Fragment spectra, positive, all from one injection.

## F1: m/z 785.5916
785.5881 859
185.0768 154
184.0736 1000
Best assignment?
Likely the lipid PC 36:3 (C44H82NO8P, [M+H]+). What was isolated is the M+1 isotope of that ion. (p = 0.83).

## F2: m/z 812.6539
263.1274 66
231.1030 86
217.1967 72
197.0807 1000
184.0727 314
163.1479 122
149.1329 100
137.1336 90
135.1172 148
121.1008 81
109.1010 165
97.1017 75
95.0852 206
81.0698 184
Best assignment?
Small ions: 163.1479 C12H19+, 149.1329 C11H17+, 135.1172 C10H15+, 121.1008 C9H13+, 109.1010 C8H13+, 97.1017 C7H13+, 95.0852 C7H11+, 81.0698 C6H9+.

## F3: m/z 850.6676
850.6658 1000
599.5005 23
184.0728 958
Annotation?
Likely the lipid PC O-42:5 (C50H92NO7P, [M+H]+). (p = 0.82).
Peaks: 184.0728 = C5H15NO4P+; 850.6658 = C50H93NO7P+ precursor

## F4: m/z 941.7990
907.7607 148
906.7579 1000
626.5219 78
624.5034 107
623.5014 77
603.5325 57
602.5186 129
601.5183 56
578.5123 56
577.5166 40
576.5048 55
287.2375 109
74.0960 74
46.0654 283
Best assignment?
Mass differences fit H2O + NH3 to 906.7579. Small ions: 74.0960 C4H12N+, 46.0654 C2H8N+.

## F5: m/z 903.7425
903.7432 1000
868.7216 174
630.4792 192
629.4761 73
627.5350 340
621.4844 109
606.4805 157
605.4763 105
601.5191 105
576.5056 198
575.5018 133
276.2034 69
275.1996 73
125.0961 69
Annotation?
Best ion formula, uncertain: C59H99O6+.

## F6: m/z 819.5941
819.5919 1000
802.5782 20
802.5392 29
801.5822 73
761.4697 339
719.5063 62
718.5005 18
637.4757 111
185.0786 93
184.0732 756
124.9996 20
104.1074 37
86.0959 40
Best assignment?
Likely the lipid PC 36:2;O2 (C44H84NO10P, [M+H]+). What was isolated is the M+1 isotope of that ion. (p = 0.74).

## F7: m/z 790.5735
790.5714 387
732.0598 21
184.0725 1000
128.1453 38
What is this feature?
Best ion formula, uncertain: C46H81NO7P+. Likely class: Glycerophospholipids. (p = 0.72).
Peaks: 184.0725 = C5H15NO4P+; 790.5714 = C46H81NO7P+ precursor

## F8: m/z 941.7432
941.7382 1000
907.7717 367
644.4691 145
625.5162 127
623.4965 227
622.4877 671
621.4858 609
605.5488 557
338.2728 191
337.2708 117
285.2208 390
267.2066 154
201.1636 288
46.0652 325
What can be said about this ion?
Small ions: 46.0652 C2H8N+.

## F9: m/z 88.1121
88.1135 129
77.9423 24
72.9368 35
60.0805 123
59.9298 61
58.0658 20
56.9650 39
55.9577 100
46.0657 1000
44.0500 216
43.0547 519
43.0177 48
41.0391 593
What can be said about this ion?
Ion C5H14N+, likely [M+H]+ of C5H13N; structure open. Likely class: Organonitrogen compounds. (p = 0.89).
Structure candidates for C5H13N [M+H]+, most likely first: N-ethylpropan-1-amine, CCCNCC, p=0.16; N,N-dimethylpropan-1-amine, CCCN(C)C, p=0.08; N-ethylpropan-2-amine, CCNC(C)C, p=0.04; methanidyl-methyl-propan-2-ylazanium, [CH2-][NH+](C)C(C)C, p=0.03; something else, p=0.69
Peaks: 41.0391 = C3H5+; 43.0547 = C3H7+; 44.0500 = C2H6N+; 46.0657 = C2H8N+; 60.0805 = C3H10N+

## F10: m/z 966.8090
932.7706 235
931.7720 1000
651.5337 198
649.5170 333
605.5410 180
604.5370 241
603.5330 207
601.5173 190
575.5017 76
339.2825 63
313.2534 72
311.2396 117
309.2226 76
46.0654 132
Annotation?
Mass differences fit H2O + NH3 to 931.7720. Small ions: 46.0654 C2H8N+.

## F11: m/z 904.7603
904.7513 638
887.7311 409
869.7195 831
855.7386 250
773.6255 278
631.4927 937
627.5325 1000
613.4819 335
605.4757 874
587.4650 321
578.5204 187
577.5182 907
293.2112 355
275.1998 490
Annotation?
Mass differences fit NH3 to 887.7311, H2O + NH3 to 869.7195.

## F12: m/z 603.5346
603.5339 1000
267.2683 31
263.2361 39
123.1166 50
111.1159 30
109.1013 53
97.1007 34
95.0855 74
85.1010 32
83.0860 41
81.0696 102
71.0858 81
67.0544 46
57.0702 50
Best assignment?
Ion C39H71O4+, likely [M+H-H2O]+ of C39H72O5; structure open. (p = 0.85).
Peaks: 57.0702 = C4H9+; 67.0544 = C5H7+; 71.0858 = C5H11+; 81.0696 = C6H9+; 83.0860 = C6H11+; 85.1010 = C6H13+; 95.0855 = C7H11+; 97.1007 = C7H13+; 109.1013 = C8H13+; 111.1159 = C8H15+; 123.1166 = C9H15+; 263.2361 = C18H31O+; 267.2683 = C18H35O+; 603.5339 = C39H71O4+ precursor

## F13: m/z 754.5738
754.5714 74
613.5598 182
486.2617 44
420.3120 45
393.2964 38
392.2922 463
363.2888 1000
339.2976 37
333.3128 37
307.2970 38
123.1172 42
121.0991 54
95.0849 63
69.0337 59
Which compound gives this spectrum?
Tentatively the lipid PE O-38:4 (C43H80NO7P, [M+H]+). (p = 0.58).
Peaks: 69.0337 = C4H5O+; 95.0849 = C7H11+; 123.1172 = C9H15+; 363.2888 = C23H39O3+; 392.2922 = C20H43NO4P+; 420.3120 = C25H42NO4+; 486.2617 = C24H41NO7P+; 754.5714 = C43H81NO7P+ precursor

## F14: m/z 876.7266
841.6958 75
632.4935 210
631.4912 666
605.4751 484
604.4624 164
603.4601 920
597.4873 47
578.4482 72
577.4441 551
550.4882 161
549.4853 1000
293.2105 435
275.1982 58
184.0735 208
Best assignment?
Best ion formula, uncertain: C53H98NO8+.
Peaks: 184.0735 = C9H12O4+•; 293.2105 = C18H29O3+; 549.4853 = C35H65O4+; 577.4441 = C35H61O6+; 603.4601 = C37H63O6+; 605.4751 = C37H65O6+; 631.4912 = C39H67O6+

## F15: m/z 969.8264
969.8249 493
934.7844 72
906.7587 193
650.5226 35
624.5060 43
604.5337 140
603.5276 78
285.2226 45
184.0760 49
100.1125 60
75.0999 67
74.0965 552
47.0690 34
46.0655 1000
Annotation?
Small ions: 100.1125 C6H14N+, 74.0965 C4H12N+, 46.0655 C2H8N+.

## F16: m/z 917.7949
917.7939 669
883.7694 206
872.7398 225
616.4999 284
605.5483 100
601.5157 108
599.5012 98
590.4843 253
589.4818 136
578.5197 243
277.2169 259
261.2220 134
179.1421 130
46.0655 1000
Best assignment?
Small ions: 46.0655 C2H8N+.

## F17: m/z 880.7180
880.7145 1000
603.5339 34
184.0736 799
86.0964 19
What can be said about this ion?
Likely the lipid PC O-44:4 (C52H98NO7P, [M+H]+). This scan alone may not settle the call. (p = 0.83).
Peaks: 184.0736 = C5H15NO4P+; 603.5339 = C39H71O4+; 880.7145 = C52H99NO7P+ precursor

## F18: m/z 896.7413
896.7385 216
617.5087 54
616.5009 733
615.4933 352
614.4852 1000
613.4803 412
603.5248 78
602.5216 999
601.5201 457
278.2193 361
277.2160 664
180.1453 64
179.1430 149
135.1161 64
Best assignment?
Small ions: 135.1161 C10H15+.

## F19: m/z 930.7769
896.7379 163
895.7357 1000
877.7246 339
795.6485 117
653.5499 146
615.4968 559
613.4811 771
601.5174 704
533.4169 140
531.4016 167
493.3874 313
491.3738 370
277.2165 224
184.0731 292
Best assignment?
Best ion formula, uncertain: C57H104NO8+.
Peaks: 184.0731 = C9H12O4+•; 277.2165 = C18H29O2+; 491.3738 = C30H51O5+; 493.3874 = C30H53O5+; 531.4016 = C33H55O5+; 533.4169 = C33H57O5+; 601.5174 = C39H69O4+; 613.4811 = C39H65O5+; 615.4968 = C39H67O5+; 653.5499 = C43H73O4+; 877.7246 = C57H97O6+; 895.7357 = C57H99O7+

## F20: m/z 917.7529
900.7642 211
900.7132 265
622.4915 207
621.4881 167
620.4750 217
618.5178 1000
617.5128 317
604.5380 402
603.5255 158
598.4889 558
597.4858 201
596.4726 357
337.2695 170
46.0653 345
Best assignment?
Small ions: 46.0653 C2H8N+.

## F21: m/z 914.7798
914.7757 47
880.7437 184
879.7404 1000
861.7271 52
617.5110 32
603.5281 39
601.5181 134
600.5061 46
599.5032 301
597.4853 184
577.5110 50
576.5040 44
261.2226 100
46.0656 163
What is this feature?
Best ion formula, uncertain: C57H104NO7+.
Peaks: 597.4853 = C39H65O4+; 599.5032 = C39H67O4+; 601.5181 = C39H69O4+; 879.7404 = C57H99O6+; 914.7757 = C57H104NO7+ precursor

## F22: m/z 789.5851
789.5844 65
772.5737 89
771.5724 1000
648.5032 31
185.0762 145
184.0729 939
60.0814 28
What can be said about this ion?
Best ion formula, uncertain: C43H83NO9P+. What was isolated is the M+1 isotope of that ion.

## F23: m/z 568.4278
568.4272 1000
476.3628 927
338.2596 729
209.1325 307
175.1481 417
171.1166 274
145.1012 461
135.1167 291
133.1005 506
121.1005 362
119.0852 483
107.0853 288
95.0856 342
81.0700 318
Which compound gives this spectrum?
Candidate ion formulas, none certain: C36H59NO2P+ (100% of fragment height). Small ions: 171.1166 C13H15+, 145.1012 C11H13+, 135.1167 C10H15+, 133.1005 C10H13+, 121.1005 C9H13+, 119.0852 C9H11+, 107.0853 C8H11+, 95.0856 C7H11+, 81.0700 C6H9+.

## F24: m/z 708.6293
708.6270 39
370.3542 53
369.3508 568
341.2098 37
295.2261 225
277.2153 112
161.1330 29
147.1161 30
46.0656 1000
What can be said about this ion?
Candidate ion formulas, none certain: C47H82NO3+ (81% of fragment height). Under C47H82NO3+: peaks explained: 369.3508 C27H45+, 295.2261 C18H31O3+, 277.2153 C18H29O2+.

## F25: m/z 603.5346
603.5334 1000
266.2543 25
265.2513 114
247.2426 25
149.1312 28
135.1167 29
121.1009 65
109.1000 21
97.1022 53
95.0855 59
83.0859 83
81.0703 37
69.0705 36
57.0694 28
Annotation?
Ion C39H71O4+, likely [M+H-H2O]+ of C39H72O5; structure open. Likely class: Glycerolipids. (p = 0.89).
Peaks: 57.0694 = C4H9+; 69.0705 = C5H9+; 81.0703 = C6H9+; 83.0859 = C6H11+; 95.0855 = C7H11+; 121.1009 = C9H13+; 135.1167 = C10H15+; 247.2426 = C18H31+; 265.2513 = C18H33O+; 603.5334 = C39H71O4+ precursor

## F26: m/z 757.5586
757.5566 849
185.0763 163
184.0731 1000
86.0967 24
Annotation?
Likely the lipid PC 34:3 (C42H78NO8P, [M+H]+). What was isolated is the M+1 isotope of that ion. (p = 0.87).

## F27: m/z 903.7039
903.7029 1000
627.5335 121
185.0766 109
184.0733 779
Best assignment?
Likely the lipid PC O-46:7 (C54H96NO7P, [M+H]+). What was isolated is the M+1 isotope of that ion. (p = 0.77).

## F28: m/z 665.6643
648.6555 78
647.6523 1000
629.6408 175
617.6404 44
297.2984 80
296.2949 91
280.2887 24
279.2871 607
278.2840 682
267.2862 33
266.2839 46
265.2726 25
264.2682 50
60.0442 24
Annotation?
Mass differences fit H2O to 647.6523, 2 H2O to 629.6408.

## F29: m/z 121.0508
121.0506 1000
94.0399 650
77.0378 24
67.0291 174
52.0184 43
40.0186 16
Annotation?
Likely Purine, c1ncc2nc[nH]c2n1 (C5H4N4, [M+H]+). (p = 0.86).
Structure candidates for C5H4N4 [M+H]+, most likely first: Purine, c1ncc2nc[nH]c2n1, p=0.86; something else, p=0.14
Peaks: 52.0184 = C3H2N+; 67.0291 = C3H3N2+; 94.0399 = C4H4N3+; 121.0506 = C5H5N4+ precursor

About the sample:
Sample origin: Homo sapiens
MS platform: 6545 Q-TOF LC/MS
Dose: 30 uL injection
Dataset: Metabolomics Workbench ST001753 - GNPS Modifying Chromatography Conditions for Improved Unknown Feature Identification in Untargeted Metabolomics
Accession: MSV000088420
